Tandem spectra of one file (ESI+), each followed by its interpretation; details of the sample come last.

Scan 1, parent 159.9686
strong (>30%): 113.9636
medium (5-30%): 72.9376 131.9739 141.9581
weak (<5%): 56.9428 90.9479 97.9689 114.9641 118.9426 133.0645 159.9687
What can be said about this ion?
Likely inorganic or metal-containing ion. Estimated probability 0.80. Retention 5.7 min.

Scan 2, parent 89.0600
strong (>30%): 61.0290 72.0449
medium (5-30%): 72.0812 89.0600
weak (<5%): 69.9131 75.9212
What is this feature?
Composition C4H9O2+; not identified further. A better scan would help confirm this. Some main peaks are unassigned, so the spectrum may be mixed. Retention 5.6 min.

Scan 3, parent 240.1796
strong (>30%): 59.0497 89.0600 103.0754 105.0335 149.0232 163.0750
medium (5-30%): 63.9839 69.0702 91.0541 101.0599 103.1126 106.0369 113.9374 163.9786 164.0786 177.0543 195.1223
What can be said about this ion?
Composition C10H26NO5+; not identified further. Retention 5.7 min.

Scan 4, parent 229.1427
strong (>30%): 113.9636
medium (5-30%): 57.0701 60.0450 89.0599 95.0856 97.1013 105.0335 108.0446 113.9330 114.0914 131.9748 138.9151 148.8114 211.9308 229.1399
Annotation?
Composition C12H21O4+; not identified further. This ion alone may not settle the call. Some main peaks are unassigned, so the spectrum may be mixed. Retention 5.8 min.

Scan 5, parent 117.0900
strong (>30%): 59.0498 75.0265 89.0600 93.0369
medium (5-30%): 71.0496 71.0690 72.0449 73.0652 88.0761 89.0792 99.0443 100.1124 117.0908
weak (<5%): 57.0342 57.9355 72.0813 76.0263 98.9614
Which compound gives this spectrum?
Likely formula C6H12O2 ([M+H]+, ion C6H13O2+). Some main peaks are unassigned, so the spectrum may be mixed. Retention 5.5 min.

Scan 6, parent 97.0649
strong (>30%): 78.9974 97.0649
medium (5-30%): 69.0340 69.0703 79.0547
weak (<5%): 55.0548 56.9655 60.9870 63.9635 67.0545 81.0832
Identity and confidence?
Best ion formula, uncertain: C6H9O+. A better scan would help confirm this. Retention 5.6 min.

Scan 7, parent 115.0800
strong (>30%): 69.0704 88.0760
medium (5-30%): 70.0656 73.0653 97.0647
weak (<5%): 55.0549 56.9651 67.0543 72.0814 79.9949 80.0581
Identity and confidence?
Formula: undetermined. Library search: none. Retention 5.5 min.

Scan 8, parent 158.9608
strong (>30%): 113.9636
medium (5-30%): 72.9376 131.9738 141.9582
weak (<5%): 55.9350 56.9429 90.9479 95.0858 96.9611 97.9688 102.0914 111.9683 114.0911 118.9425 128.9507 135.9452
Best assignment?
Likely inorganic or metal-containing ion. Estimated probability 0.80. Retention 5.6 min.

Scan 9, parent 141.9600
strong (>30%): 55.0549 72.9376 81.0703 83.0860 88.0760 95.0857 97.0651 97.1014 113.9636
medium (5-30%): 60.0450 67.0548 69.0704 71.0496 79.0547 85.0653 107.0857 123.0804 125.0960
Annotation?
Formula: undetermined. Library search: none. Retention 5.8 min.

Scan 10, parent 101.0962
strong (>30%): 55.0550 [C4H7+] 59.0498 [C3H7O+] 83.0496
medium (5-30%): 53.0393 [C4H5+] 57.0705 [C4H9+] 74.0606 74.0969
weak (<5%): 54.9932 56.0502 72.0812 74.9508 90.0217
Best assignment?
Likely formula C6H12O ([M+H]+, ion C6H13O+). Estimated probability 0.72. Retention 5.6 min.
Ranked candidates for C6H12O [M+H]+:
- Methyl isobutyl ketone, CC(=O)CC(C)C, p=0.46
- none of these, p=0.54

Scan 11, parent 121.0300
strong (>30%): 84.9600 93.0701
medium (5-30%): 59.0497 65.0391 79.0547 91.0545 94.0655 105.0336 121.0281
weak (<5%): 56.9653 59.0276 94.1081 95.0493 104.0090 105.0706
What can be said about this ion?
Best ion formula, uncertain: C7H5O2+. Some main peaks are unassigned, so the spectrum may be mixed. Retention 5.7 min.

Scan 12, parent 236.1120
strong (>30%): 101.0601 [C5H9O2+] 113.9639 159.0649 [C7H11O4+]
medium (5-30%): 57.0340 [C3H5O+] 57.0705 [C4H9+] 64.0036 69.0705 [C5H9+] 72.9210 74.0967 89.0599 [C4H9O2+] 121.1017 150.9836 175.1481 179.1062 189.0199 207.0313 208.0342 218.1099
Identity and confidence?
[M+NH4]+ of C9H14O6; best candidate, uncertain: triacetin, CC(=O)OCC(COC(C)=O)OC(C)=O. Estimated probability 0.56. Retention 5.6 min.
Ranked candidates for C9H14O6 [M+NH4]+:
- triacetin, CC(=O)OCC(COC(C)=O)OC(C)=O, p=0.56
- 1,1-diacetyloxypropan-2-yl acetate, CC(=O)OC(C)C(OC(C)=O)OC(C)=O, p=0.08
- none of these, p=0.36

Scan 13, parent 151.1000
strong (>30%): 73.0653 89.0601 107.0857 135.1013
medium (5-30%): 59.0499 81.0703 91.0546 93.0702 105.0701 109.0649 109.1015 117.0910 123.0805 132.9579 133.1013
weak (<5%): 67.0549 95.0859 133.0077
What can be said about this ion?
By mass alone: 123.0805 C8H11O+, 109.1015 C8H13+, 109.0649 C7H9O+, 107.0857 C8H11+, 105.0701 C8H9+, 93.0702 C7H9+, 91.0546 C7H7+, 81.0703 C6H9+. Formula: undetermined. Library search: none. Retention 5.8 min.

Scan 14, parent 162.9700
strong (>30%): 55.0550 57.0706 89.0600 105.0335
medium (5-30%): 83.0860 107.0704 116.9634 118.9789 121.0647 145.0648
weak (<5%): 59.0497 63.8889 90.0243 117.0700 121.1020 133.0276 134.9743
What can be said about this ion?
Formula: undetermined. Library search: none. Retention 5.8 min.

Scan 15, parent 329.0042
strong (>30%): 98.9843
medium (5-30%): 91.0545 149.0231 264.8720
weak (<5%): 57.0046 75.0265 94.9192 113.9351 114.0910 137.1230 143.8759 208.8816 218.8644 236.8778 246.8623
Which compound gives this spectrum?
Candidate ion formulas, none certain: C12H10O9P+ (48% of fragment height); C14H10KO7+ (48% of fragment height). Assuming C12H10O9P+: fragments: 149.0231 C8H5O3+, 98.9843 H4O4P+, 91.0545 C7H7+. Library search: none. Retention 5.7 min.

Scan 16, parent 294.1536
strong (>30%): 157.0493 [C7H9O4+]
medium (5-30%): 115.0390 [C5H7O3+] 129.0180 [C5H5O4+] 133.0494 [C5H9O4+] 158.0533
weak (<5%): 90.0261 101.0602 105.0185 111.0075 139.0023 142.0197 185.0441 272.0928 291.6783
Which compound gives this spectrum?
Likely Triethyl citrate, CCOC(=O)CC(O)(CC(=O)OCC)C(=O)OCC (C12H20O7, [M+NH4]+). Class: Carboxylic acids and derivatives. Estimated probability 0.88. Retention 5.6 min.
Ranked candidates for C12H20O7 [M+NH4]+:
- Triethyl citrate, CCOC(=O)CC(O)(CC(=O)OCC)C(=O)OCC, p=0.88
- none of these, p=0.12

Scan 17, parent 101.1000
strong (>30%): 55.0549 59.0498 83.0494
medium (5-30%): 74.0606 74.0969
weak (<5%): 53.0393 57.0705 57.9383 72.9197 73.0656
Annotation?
Formula: undetermined. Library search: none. Retention 5.8 min.

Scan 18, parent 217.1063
strong (>30%): 69.0704 [C5H9+] 111.0440 [C6H7O2+] 111.1169 [C8H15+] 155.0698 [C8H11O3+] 173.0804 [C8H13O4+] 217.1062 [precursor]
medium (5-30%): 55.0548 [C4H7+] 83.0496 [C5H7O+] 83.0859 [C6H11+] 89.0601 [C4H9O2+] 101.0600 [C5H9O2+] 130.9790 158.9740 176.9835
weak (<5%): 129.0549 129.0696 132.9942 148.9896
What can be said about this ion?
Likely formula C10H16O5 ([M+H]+, ion C10H17O5+). Estimated probability 0.88. Retention 5.7 min.
Ranked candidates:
- Lactone G (AA-DEG), O=C1CCCCC(=O)OCCOCCO1 as [M+H]+, p=0.30
- bis(2-hydroxyethyl) hexanedioate, O=C(CCCCC(=O)OCCO)OCCO as [M+H-H2O]+, p=0.10
- 6-[2-(2-hydroxyethoxy)ethoxy]-6-oxohexanoic acid, O=C(O)CCCCC(=O)OCCOCCO as [M+H-H2O]+, p=0.03
- none of these, p=0.57

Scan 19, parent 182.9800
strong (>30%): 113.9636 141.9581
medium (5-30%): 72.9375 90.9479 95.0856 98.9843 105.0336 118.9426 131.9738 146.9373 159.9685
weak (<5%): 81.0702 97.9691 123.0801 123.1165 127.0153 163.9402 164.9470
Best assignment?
Likely inorganic or metal-containing ion. Estimated probability 0.80. Retention 5.5 min.

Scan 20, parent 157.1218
strong (>30%): 69.0705 [C5H9+] 81.0705 [C6H9+] 93.0703 [C7H9+] 95.0857 [C7H11+] 97.0652 [C6H9O+] 97.1013 [C7H13+] 111.0806 [C7H11O+] 111.9684 121.1012 [C9H13+] 139.0753 139.1112 [C9H15O+]
medium (5-30%): 55.0550 [C4H7+] 79.0547 [C6H7+] 83.0496 [C5H7O+] 102.0918 106.9922 111.1169 [C8H15+] 115.9642
What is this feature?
Likely formula C9H16O2 ([M+H]+, ion C9H17O2+). Estimated probability 0.98. Retention 5.6 min.
Ranked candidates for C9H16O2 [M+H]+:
- Delta-nonalactone, CCCCC1CCCC(=O)O1, p=0.11
- Hept-trans-2-en-1-yl acetate, CCCCC=CCOC(C)=O, p=0.07
- Allyl hexanoate, C=CCOC(=O)CCCCC, p=0.07
- hex-2-en-1-yl propanoate, CCCC=CCOC(=O)CC, p=0.04
- none of these, p=0.71

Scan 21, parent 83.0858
strong (>30%): 55.0548 [C4H7+]
medium (5-30%): 55.0571 75.0757
Annotation?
Composition C6H11+; not identified further. A better scan would help confirm this. Estimated probability 0.96. Retention 5.6 min.

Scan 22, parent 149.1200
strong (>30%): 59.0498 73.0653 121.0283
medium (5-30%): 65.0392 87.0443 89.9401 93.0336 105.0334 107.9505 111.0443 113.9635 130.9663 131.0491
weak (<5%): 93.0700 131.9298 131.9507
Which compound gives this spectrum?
Formula: undetermined. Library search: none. Retention 5.8 min.

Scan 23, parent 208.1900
strong (>30%): 59.0497 [C3H7O+] 73.0653 [C4H9O+]
medium (5-30%): 74.0685 89.0599 [C4H9O2+] 101.0596 [C5H9O2+] 126.9076 144.9583 162.9681
weak (<5%): 72.9377 84.9596 95.0859 [C7H11+] 116.9635 121.1016 133.1010 165.8294 170.7926 172.9435 180.0033
Identity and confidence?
Likely formula C10H22O3 ([M+NH4]+, ion C10H26NO3+). A better scan would help confirm this. Estimated probability 0.77. Retention 5.5 min.

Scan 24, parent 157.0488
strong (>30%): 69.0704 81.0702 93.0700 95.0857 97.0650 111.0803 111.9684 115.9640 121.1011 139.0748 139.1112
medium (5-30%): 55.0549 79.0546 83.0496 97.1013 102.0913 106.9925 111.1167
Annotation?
Best ion formula, uncertain: C7H9O4+. This ion alone may not settle the call. Some main peaks are unassigned, so the spectrum may be mixed. Retention 5.6 min.

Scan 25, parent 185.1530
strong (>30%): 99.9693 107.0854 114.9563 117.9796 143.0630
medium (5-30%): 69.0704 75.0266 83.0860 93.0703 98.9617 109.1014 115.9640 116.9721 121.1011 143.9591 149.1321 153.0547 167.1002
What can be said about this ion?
Likely formula C11H20O2 ([M+H]+, ion C11H21O2+). Some main peaks are unassigned, so the spectrum may be mixed. Retention 5.7 min.

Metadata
The study covers: Bacteria, Fungi
Acquired on: Q Exactive Plus
Sample: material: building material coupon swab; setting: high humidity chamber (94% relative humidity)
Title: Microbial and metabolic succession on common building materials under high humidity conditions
